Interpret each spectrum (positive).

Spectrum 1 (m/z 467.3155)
[74.0970, 277] / [81.0704, 269] [C6H9+] / [89.0602, 239] / [93.0703, 342] [C7H9+] / [95.0860, 390] [C7H11+] / [107.0858, 516] [C8H11+] / [109.1014, 400] [C8H13+] / [119.0857, 212] [C9H11+] / [121.1013, 346] / [133.1011, 304] / [135.1168, 999] / [159.1167, 200] / [161.1324, 209] [C12H17+] / [187.1117, 258] [C13H15O+]
Result: Best ion formula, uncertain: C30H43O4+. Confidence 0.56. Eluted at 608 s.

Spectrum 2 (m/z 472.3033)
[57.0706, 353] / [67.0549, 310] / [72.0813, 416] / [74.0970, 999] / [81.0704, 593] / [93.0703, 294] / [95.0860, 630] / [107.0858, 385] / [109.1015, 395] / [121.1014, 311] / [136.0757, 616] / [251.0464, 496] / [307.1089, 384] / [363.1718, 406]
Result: Low-mass fragments fit 136.0757 C8H10NO+, 109.1015 C8H13+, 107.0858 C8H11+, 95.0860 C7H11+, 93.0703 C7H9+, 81.0704 C6H9+. Commonly read as 136.0757 (tyrosine immonium), though other structures fit. Formula: undetermined. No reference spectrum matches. Eluted at 610 s.

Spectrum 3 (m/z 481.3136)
[74.0970, 172] / [81.0704, 59] [C6H9+] / [89.0602, 227] / [93.0703, 48] [C7H9+] / [95.0859, 61] [C7H11+] / [107.0859, 51] [C8H11+] / [109.1016, 52] [C8H13+] / [121.1014, 47] / [133.0856, 114] / [133.1009, 48] / [171.1167, 44] / [421.2922, 751] [C23H42NaO5+] / [422.2957, 221] / [481.3141, 999] [C25H46NaO7+ precursor]
Result: Ion C25H46NaO7+, likely [M+Na]+ of C25H46O7; structure open. A better scan would help confirm this. Confidence 0.92. Eluted at 611 s.

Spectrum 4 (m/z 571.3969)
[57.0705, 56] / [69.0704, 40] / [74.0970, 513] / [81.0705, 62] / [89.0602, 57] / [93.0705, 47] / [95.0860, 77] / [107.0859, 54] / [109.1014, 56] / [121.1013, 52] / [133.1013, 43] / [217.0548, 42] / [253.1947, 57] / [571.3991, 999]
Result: Low-mass fragments fit 109.1014 C8H13+, 107.0859 C8H11+, 95.0860 C7H11+, 89.0602 C4H9O2+. Formula: undetermined. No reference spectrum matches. Eluted at 615 s.

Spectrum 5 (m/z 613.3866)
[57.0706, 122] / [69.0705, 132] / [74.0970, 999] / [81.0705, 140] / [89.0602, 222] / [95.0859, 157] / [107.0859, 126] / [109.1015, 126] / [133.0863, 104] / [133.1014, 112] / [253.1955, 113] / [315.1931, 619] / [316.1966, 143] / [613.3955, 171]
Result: Low-mass fragments fit 109.1015 C8H13+, 107.0859 C8H11+, 95.0859 C7H11+, 89.0602 C4H9O2+. Commonly read as 89.0602 (polyethylene glycol unit), though other structures fit. Formula: undetermined. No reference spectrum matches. Eluted at 616 s.

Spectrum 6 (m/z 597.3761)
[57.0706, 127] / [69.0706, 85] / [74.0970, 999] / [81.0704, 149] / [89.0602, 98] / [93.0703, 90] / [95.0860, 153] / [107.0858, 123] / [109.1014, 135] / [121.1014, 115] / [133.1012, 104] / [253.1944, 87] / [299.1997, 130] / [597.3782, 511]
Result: Low-mass fragments fit 109.1014 C8H13+, 107.0858 C8H11+, 95.0860 C7H11+, 93.0703 C7H9+, 89.0602 C4H9O2+, 81.0704 C6H9+. Formula: undetermined. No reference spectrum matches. Eluted at 617 s.

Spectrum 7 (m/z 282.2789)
[57.0706, 591] [C4H9+] / [69.0705, 898] [C5H9+] / [81.0704, 761] [C6H9+] / [83.0860, 979] [C6H11+] / [95.0859, 917] [C7H11+] / [97.1018, 670] [C7H13+] / [107.0859, 446] [C8H11+] / [109.1016, 676] [C8H13+] / [121.1014, 483] / [145.1011, 999] / [157.1013, 446] / [171.1168, 450] / [183.1169, 481] / [197.1323, 499]
Result: Ion formula C18H36NO+; adduct and structure open. Confidence 0.90. Eluted at 617 s.

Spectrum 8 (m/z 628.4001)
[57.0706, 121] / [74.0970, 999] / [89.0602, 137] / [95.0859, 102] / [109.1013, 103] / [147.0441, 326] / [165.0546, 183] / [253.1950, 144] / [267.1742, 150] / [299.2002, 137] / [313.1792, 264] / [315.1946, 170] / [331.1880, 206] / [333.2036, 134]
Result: Low-mass fragments fit 109.1013 C8H13+, 95.0859 C7H11+, 89.0602 C4H9O2+. Formula: undetermined. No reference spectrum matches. Eluted at 618 s.

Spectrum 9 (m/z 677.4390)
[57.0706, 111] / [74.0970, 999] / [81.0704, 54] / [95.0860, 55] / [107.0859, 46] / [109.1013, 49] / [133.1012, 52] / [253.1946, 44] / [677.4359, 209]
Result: Low-mass fragments fit 95.0860 C7H11+, 81.0704 C6H9+. Formula: undetermined. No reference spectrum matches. Eluted at 618 s.

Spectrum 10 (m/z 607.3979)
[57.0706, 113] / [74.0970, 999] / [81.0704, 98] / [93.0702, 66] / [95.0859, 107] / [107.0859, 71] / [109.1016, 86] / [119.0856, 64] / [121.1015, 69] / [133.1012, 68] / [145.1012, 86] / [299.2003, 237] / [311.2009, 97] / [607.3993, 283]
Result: Low-mass fragments fit 119.0856 C9H11+, 109.1016 C8H13+, 107.0859 C8H11+, 95.0859 C7H11+, 93.0702 C7H9+. Formula: undetermined. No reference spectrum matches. Eluted at 619 s.

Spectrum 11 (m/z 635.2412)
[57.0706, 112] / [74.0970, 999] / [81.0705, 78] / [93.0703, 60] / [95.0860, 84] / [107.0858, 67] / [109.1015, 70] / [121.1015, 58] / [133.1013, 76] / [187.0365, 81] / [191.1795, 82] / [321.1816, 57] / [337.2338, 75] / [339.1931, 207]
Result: Low-mass fragments fit 109.1015 C8H13+, 107.0858 C8H11+, 95.0860 C7H11+, 93.0703 C7H9+. Formula: undetermined. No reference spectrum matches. Eluted at 619 s.

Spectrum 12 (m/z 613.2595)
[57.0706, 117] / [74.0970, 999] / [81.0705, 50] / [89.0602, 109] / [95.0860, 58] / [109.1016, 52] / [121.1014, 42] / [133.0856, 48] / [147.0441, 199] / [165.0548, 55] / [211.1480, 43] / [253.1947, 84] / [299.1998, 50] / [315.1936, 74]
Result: Low-mass fragments fit 109.1016 C8H13+, 95.0860 C7H11+, 89.0602 C4H9O2+. Formula: undetermined. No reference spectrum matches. Eluted at 620 s.

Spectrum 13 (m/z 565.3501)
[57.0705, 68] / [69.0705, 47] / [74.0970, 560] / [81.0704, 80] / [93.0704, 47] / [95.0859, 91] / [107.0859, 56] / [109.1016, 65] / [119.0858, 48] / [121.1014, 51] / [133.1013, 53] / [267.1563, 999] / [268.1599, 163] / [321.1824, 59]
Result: Low-mass fragments fit 109.1016 C8H13+, 107.0859 C8H11+, 95.0859 C7H11+, 81.0704 C6H9+. Formula: undetermined. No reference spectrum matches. Eluted at 620 s.

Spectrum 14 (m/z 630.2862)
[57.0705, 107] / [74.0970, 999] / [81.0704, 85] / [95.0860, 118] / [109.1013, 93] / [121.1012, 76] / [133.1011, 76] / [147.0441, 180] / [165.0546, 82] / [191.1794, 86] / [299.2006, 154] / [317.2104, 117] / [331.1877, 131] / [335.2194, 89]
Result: Low-mass fragments fit 109.1013 C8H13+, 95.0860 C7H11+, 81.0704 C6H9+. Formula: undetermined. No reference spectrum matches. Eluted at 621 s.

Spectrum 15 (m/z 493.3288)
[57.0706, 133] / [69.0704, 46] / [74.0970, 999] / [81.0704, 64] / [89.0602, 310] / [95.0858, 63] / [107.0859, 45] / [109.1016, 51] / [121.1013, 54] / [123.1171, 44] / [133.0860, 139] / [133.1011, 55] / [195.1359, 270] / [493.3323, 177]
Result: Ion C30H46NaO4+, likely [M+Na]+ of C30H46O4; structure open. Eluted at 621 s.

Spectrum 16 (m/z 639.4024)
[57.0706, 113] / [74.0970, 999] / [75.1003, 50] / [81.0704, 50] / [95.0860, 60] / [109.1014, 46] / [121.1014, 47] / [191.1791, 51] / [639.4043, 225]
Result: Ion formula C40H56NaO5+; adduct and structure open. Another ion of the same compound would help confirm this. Some main peaks are unassigned, so the spectrum may be mixed. Eluted at 622 s.

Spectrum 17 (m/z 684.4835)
[57.0706, 118] [C4H9+] / [74.0970, 999] [C4H12N+] / [75.1003, 44] / [95.0860, 40] [C7H11+] / [109.1015, 58] [C8H13+] / [123.1171, 40] [C9H15+] / [133.1012, 90] / [173.1326, 48] / [301.2159, 109] [C20H29O2+]
Result: Best ion formula, uncertain: C40H63N5NaO3+. Another ion of the same compound would help confirm this. Confidence 0.66. Eluted at 622 s.

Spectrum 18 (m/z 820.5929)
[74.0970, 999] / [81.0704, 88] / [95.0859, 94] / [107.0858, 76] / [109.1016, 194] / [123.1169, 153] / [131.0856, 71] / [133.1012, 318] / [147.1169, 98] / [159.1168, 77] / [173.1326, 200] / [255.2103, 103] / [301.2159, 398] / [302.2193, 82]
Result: Low-mass fragments fit 123.1169 C9H15+, 109.1016 C8H13+, 107.0858 C8H11+, 95.0859 C7H11+. Formula: undetermined. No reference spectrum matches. Eluted at 622 s.

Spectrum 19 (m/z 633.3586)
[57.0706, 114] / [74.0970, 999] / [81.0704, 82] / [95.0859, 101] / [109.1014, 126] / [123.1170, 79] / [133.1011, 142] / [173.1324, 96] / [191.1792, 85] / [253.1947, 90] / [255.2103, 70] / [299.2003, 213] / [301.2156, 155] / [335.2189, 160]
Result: Low-mass fragments fit 123.1170 C9H15+, 109.1014 C8H13+, 95.0859 C7H11+, 81.0704 C6H9+. Formula: undetermined. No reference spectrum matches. Eluted at 623 s.

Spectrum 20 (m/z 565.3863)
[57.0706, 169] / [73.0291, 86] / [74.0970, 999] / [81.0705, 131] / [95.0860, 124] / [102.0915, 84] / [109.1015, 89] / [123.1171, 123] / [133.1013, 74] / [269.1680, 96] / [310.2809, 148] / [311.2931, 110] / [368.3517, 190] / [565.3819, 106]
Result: Low-mass fragments fit 123.1171 C9H15+, 109.1015 C8H13+, 102.0915 C5H12NO+, 95.0860 C7H11+. Formula: undetermined. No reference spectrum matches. Eluted at 625 s.

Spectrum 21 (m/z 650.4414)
[57.0706, 111] [C4H9+] / [74.0970, 999] / [95.0860, 75] [C7H11+] / [109.1015, 87] [C8H13+] / [123.1169, 70] [C9H15+] / [133.1012, 86] / [211.1482, 71] [C16H19+] / [253.1948, 176] [C19H25+] / [299.2009, 196] [C20H27O2+] / [317.2107, 74] [C20H29O3+] / [447.2890, 110] [C30H39O3+] / [551.3890, 83] [C39H51O2+] / [569.3983, 136] [C39H53O3+] / [597.3935, 121] [C40H53O4+]
Result: Best ion formula, uncertain: C40H60NO6+. Confidence 0.79. Eluted at 625 s.

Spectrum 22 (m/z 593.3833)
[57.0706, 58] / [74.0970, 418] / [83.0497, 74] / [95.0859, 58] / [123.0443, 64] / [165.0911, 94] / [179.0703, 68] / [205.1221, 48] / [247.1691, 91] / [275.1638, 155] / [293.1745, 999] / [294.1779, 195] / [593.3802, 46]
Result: Low-mass fragments fit 165.0911 C10H13O2+, 123.0443 C7H7O2+, 95.0859 C7H11+, 83.0497 C5H7O+. Formula: undetermined. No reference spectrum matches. Eluted at 626 s.

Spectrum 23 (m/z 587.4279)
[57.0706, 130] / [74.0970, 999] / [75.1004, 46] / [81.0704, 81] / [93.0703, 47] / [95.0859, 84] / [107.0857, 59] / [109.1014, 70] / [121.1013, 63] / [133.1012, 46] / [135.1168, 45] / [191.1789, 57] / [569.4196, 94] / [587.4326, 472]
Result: Low-mass fragments fit 109.1014 C8H13+, 107.0857 C8H11+, 95.0859 C7H11+, 81.0704 C6H9+, 74.0970 C4H12N+. Tentative formulas, best first: C31H59N2O8+, score 0.32. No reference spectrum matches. Eluted at 626 s.

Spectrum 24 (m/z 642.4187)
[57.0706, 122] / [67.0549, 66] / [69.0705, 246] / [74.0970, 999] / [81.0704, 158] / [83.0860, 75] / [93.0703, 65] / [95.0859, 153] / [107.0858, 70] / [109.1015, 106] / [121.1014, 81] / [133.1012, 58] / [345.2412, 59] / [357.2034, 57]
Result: Low-mass fragments fit 109.1015 C8H13+, 107.0858 C8H11+, 95.0859 C7H11+, 93.0703 C7H9+, 83.0860 C6H11+, 81.0704 C6H9+. Formula: undetermined. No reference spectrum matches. Eluted at 627 s.

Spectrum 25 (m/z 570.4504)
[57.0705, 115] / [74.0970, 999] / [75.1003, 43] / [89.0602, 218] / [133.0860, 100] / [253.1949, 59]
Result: Low-mass fragments fit 89.0602 C4H9O2+. Commonly read as 89.0602 (polyethylene glycol unit), though other structures fit. Formula: undetermined. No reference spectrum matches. Eluted at 628 s.

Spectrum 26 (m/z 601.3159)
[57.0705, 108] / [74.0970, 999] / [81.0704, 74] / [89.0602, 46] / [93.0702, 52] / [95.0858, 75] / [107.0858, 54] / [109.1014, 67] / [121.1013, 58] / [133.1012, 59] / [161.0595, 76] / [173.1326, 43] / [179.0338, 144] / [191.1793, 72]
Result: Low-mass fragments fit 109.1014 C8H13+, 107.0858 C8H11+, 95.0858 C7H11+, 93.0702 C7H9+, 81.0704 C6H9+, 74.0970 C4H12N+. Formula: undetermined. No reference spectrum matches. Eluted at 628 s.

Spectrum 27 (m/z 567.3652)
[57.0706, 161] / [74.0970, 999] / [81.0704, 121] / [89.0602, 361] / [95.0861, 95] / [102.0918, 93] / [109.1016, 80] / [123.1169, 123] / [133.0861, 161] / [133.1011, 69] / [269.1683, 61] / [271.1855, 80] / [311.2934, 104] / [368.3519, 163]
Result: Low-mass fragments fit 123.1169 C9H15+, 109.1016 C8H13+, 102.0918 C5H12NO+, 95.0861 C7H11+, 89.0602 C4H9O2+, 81.0704 C6H9+. Commonly read as 89.0602 (polyethylene glycol unit), though other structures fit. Formula: undetermined. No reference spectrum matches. Eluted at 632 s.

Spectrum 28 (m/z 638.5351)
[57.0706, 113] [C4H9+] / [74.0970, 999] / [75.1003, 45] / [95.0860, 41] [C7H11+] / [191.1793, 122] [C14H23+]
Result: Best ion formula, uncertain: C38H72NO6+. Confidence 0.77. Eluted at 633 s.

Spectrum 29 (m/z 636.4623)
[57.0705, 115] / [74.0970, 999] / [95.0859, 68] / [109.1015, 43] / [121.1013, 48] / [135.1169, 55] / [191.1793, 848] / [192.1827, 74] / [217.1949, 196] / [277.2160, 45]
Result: Low-mass fragments fit 95.0859 C7H11+. Formula: undetermined. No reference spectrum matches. Eluted at 634 s.

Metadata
Source given for the study: environmental samples
MS platform: Q Exactive HF
Preparation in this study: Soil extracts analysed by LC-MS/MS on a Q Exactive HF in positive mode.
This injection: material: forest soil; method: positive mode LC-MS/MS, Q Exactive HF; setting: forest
Dataset: Tuebingen Forest Soil Meta-Metabolome
